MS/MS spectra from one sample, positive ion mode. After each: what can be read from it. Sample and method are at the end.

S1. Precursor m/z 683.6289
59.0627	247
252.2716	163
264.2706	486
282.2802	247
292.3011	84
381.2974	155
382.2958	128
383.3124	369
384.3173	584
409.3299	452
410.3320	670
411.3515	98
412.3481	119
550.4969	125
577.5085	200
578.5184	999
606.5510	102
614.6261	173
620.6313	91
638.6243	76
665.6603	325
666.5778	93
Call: Composition C41H83N2O5+; not identified further. Another ion of the same compound would help confirm this. Retention time: 536 s.

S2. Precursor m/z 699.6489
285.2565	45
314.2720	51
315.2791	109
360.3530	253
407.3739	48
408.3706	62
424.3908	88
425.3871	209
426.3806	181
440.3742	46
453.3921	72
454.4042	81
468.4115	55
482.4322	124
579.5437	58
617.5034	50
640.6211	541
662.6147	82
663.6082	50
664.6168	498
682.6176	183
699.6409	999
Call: No confident formula. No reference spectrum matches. Retention time: 556 s.

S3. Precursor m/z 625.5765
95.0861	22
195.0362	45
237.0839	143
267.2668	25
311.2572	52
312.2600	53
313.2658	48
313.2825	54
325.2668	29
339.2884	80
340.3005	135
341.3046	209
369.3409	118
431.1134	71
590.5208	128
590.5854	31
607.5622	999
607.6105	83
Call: Composition C39H77O5+; not identified further. This scan alone may not settle the call. Retention time: 535 s.

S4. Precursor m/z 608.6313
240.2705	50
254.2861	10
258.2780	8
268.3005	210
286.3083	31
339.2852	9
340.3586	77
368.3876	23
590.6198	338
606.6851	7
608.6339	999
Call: C40H82NO2+; most likely C40H81NO2 as [M+H]+. No structure assigned. Retention time: 540 s.

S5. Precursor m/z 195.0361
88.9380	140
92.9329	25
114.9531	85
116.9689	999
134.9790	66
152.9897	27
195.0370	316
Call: Likely inorganic or metal-containing ion. Retention time: 553 s.

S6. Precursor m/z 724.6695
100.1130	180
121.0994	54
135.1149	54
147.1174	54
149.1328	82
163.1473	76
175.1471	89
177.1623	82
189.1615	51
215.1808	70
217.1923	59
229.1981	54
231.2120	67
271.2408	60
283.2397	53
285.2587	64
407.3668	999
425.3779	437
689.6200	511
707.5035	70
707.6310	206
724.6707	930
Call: Low-mass fragments fit 149.1328 C11H17+, 147.1174 C11H15+, 100.1130 C6H14N+. No confident formula. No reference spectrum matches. Retention time: 536 s.

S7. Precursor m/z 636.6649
268.3003	238	C18H38N+
286.3110	43	C18H40NO+
337.2740	8
339.2893	16
368.3889	93	C24H50NO+
601.5178	19
618.6525	329	C42H84NO+ (H2O lost)
636.6638	999	C42H86NO2+ precursor
Call: [M+H]+ of C42H85NO2; a weak lead is N-[(2S,3R)-3-hydroxyoctadecan-2-yl]tetracosanamide, CCCCCCCCCCCCCCCCCCCCCCCC(=O)NC(C)C(O)CCCCCCCCCCCCCCC or something close to it. Retention time: 563 s.
Ranked candidates for C42H85NO2 [M+H]+: 53% N-[(2S,3R)-3-hydroxyoctadecan-2-yl]tetracosanamide, CCCCCCCCCCCCCCCCCCCCCCCC(=O)NC(C)C(O)CCCCCCCCCCCCCCC; 5% N-(1-hydroxyoctadecan-2-yl)tetracosanamide, CCCCCCCCCCCCCCCCCCCCCCCC(=O)NC(CO)CCCCCCCCCCCCCCCC; 42% none of these

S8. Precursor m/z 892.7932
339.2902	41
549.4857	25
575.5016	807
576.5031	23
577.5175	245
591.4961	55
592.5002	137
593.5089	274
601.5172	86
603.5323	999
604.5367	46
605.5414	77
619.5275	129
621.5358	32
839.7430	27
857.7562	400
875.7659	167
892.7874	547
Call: Neutral losses: NH3 to 875.7659, H2O + NH3 to 857.7562. No confident formula. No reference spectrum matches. Retention time: 572 s.

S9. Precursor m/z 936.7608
309.2223	10	C22H29O+
311.2371	26	C22H31O+
339.2873	18	C19H40NaO3+
573.4800	18
575.5012	77
591.4958	235
601.5166	15
603.5286	22
615.4818	10
623.5051	32
625.5161	10
637.4848	69	C39H66NaO5+
637.5289	13
649.5178	51	C41H70NaO4+
663.4969	13	C41H68NaO5+
742.5657	10
742.6035	52	C46H80NO6+
878.7020	11
883.7306	21
901.7267	124
919.7425	102	C57H100NaO7+ (NH3 lost)
936.7590	999	C57H103NNaO7+ precursor
Call: Tentative composition C57H103NNaO7+. Another ion of the same compound would help confirm this. Retention time: 555 s.

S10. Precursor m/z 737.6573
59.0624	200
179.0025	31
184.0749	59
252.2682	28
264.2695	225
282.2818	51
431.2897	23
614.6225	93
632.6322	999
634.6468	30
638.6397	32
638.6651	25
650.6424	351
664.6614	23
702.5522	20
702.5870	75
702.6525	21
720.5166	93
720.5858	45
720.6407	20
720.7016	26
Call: Candidate ion formulas, none certain: C48H85N2O3+, score 0.08. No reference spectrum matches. Retention time: 543 s.

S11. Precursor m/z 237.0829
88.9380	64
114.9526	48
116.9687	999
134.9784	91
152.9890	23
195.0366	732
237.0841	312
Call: Likely calcium adduct ion: CaC8H21O3S+. Retention time: 555 s.

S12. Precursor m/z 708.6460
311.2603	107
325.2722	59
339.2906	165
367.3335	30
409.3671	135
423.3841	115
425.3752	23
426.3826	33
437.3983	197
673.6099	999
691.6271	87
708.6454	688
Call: Neutral losses: H2O + NH3 to 673.6099. Candidate ion formulas, none certain: C44H86NO5+, score 0.30. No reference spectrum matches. Retention time: 553 s.

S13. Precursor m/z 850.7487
184.0725	20
535.4664	28
537.4878	15	C34H65O4+
549.4866	150	C35H65O4+
550.4913	23
551.4655	284	C34H63O5+
561.4829	15
563.4966	209
565.4837	77	C35H65O5+
575.5021	46	C37H67O4+
576.5019	17	C36H66NO4+
577.4978	364
578.5187	19	C36H68NO4+
579.4966	177	C36H67O5+
589.5187	21	C38H69O4+
591.5006	131	C37H67O5+
603.5348	27	C39H71O4+
605.5132	90	C38H69O5+
815.7047	49
832.7542	26
833.7218	56	C52H97O7+ (NH3 lost)
850.7454	999	C52H100NO7+ precursor
Call: Tentative composition C52H100NO7+. Class: Glycerolipids. Retention time: 559 s.

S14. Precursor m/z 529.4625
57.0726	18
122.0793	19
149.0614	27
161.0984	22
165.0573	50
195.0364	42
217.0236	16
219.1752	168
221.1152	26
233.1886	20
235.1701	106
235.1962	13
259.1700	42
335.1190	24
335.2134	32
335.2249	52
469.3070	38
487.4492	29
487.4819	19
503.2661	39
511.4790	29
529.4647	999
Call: Tentative composition C35H61O3+. Retention time: 553 s.

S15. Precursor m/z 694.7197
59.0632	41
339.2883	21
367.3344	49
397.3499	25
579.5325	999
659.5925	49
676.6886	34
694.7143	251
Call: Likely inorganic or metal-containing ion. Retention time: 564 s.

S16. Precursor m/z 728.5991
127.1136	61
147.1182	57
161.1330	81	C12H17+
175.1492	60	C13H19+
184.0782	78
189.1599	51
197.0807	176
198.0834	70
215.1806	68	C16H23+
255.2115	91	C19H27+
270.2769	105
285.2542	60
297.2624	65
301.2598	52
365.3190	266	C27H41+
383.3318	999	C27H43O+
429.3054	103	C30H39NO+•
457.3261	113
575.4986	161
643.5492	59	C45H71O2+ (C4H7NO lost)
693.6028	52
696.5222	65
Call: Tentative composition C49H78NO3+. Retention time: 534 s.

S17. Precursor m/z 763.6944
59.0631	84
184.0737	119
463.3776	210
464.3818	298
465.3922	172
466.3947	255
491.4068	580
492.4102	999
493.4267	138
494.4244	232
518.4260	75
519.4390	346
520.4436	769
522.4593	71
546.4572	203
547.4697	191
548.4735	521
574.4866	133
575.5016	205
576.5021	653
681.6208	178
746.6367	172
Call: Tentative composition C47H91N2O5+. Another ion of the same compound would help confirm this. Retention time: 561 s.

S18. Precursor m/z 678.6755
264.2681	145	C18H34N+
280.2998	37
282.2803	21
292.3001	363	C20H38N+
310.3101	62	C20H40NO+
630.6497	31
642.6509	153
643.6351	285
660.6630	999	C44H86NO2+ (H2O lost)
678.6741	239	C44H88NO3+ precursor
Call: Tentatively the lipid Cer 44:1;O2 (C44H87NO3, [M+H]+). Retention time: 560 s.

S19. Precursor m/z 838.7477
521.4539	73	C33H61O4+
523.4720	45	C33H63O4+
537.4482	41
538.4532	54
539.4532	67
547.4702	193
549.4854	556	C35H65O4+
550.4897	42
551.5007	615	C35H67O4+
563.4996	96
564.4686	71
565.4793	434
566.4840	37
567.4856	60
577.5156	137
578.5217	32
579.5243	43
593.5046	75	C36H67NO5+•
778.5854	125
803.7011	87
821.7117	112
838.7369	999
Call: C51H100NO7+; most likely C51H96O7 as [M+NH4]+. No structure assigned. Class: Glycerolipids. Retention time: 556 s.

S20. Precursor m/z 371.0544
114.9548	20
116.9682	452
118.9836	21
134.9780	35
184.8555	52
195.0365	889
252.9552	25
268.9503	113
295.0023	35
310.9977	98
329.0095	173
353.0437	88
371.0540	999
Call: Likely metal adduct ion. Retention time: 558 s.

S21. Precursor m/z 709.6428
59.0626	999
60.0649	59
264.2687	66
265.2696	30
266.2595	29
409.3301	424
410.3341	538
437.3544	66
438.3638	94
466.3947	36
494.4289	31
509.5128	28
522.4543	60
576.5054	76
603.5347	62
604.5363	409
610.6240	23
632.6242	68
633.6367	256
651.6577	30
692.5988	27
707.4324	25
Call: Tentative composition C43H85N2O5+. Another ion of the same compound would help confirm this. Retention time: 538 s.

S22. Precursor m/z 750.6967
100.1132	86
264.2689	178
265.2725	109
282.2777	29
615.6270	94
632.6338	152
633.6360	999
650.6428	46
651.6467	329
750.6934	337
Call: Candidate ion formulas, none certain: C47H92NO5+, score 0.88. Under C47H92NO5+: fragments: 651.6467 C46H83O+, 650.6428 C42H84NO3+, 633.6360 C46H81+, 632.6338 C42H82NO2+, 264.2689 C18H34N+. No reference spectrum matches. Retention time: 539 s.

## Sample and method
Source: Homo sapiens
This injection: strain: Huh-7; method: positive mode QTOF; material: cultured liver cells
Study: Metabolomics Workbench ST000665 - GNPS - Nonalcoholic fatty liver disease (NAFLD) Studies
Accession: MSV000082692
